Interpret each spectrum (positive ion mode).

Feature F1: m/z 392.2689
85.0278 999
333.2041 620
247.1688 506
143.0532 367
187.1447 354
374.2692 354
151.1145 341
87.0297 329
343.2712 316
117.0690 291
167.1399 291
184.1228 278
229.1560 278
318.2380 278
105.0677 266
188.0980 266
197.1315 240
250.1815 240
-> By mass alone: 117.0690 C9H9+, 85.0278 C4H5O2+. No confident formula. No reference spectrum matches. Retention 5.8 min.

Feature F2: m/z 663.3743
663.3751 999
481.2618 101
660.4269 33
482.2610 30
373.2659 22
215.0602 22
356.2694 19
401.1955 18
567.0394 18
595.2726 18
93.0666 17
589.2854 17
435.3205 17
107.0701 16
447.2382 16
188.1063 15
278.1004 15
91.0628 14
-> By mass alone: 107.0701 C4H11O3+. No confident formula. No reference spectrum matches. Retention 5.1 min.

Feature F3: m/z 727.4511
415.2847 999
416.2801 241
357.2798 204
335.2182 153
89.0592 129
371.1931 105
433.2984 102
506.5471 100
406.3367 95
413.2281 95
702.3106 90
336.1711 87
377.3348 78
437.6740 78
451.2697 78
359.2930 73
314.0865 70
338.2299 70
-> By mass alone: 89.0592 C4H9O2+. No confident formula. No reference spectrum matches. Retention 5.4 min.

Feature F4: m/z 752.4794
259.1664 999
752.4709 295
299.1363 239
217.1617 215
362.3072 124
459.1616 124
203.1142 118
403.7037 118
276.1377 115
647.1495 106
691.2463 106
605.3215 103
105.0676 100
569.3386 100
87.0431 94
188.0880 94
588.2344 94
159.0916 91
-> By mass alone: 87.0431 C4H7O2+. No confident formula. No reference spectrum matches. Retention 5.2 min.

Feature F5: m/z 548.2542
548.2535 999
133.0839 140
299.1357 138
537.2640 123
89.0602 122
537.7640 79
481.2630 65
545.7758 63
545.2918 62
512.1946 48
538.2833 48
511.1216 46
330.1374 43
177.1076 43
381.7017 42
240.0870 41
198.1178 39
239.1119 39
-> By mass alone: 89.0602 C4H9O2+. No confident formula. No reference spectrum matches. Retention 4.9 min.

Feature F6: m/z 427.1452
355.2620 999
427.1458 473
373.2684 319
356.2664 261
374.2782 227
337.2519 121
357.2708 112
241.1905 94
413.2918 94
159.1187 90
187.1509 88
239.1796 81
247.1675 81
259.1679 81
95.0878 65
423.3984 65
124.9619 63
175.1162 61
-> Composition C20H24N2NaO7+; not identified further. This ion alone may not settle the call. Much of the strong signal is not assigned to this ion. Retention 4.8 min.

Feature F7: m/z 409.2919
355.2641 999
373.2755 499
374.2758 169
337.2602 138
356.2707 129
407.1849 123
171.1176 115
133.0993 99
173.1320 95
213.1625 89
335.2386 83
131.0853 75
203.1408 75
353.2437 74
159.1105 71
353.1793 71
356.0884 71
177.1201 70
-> Best ion formula, uncertain: C24H41O5+. A better scan would help confirm this. Retention 4.6 min.

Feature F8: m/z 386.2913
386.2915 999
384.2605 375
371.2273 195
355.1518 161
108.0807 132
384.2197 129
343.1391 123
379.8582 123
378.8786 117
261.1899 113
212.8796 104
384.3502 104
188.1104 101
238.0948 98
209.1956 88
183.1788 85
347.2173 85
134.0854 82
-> By mass alone: 108.0807 C7H10N+. No confident formula. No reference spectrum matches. Retention 5.0 min.

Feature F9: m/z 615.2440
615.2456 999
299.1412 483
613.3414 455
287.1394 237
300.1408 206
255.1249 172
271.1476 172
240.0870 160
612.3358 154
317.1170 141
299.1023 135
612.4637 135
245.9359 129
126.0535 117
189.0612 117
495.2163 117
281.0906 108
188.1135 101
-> Best ion formula, uncertain: C33H35N4O8+. A better scan would help confirm this. Estimated probability 0.71. Retention 5.3 min.

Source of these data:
Organism: Homo sapiens
Mass spectrometer: maXis impact HD
Study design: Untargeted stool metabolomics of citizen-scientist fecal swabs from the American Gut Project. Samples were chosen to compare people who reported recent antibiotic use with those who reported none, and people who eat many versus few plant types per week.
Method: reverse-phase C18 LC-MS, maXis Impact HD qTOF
Material: stool (fecal swab)
Extract: 90% ethanol-water
Project: American Gut Phase 1 - Metabolomics
Tags: human, stool, fecal, metabolome
MassIVE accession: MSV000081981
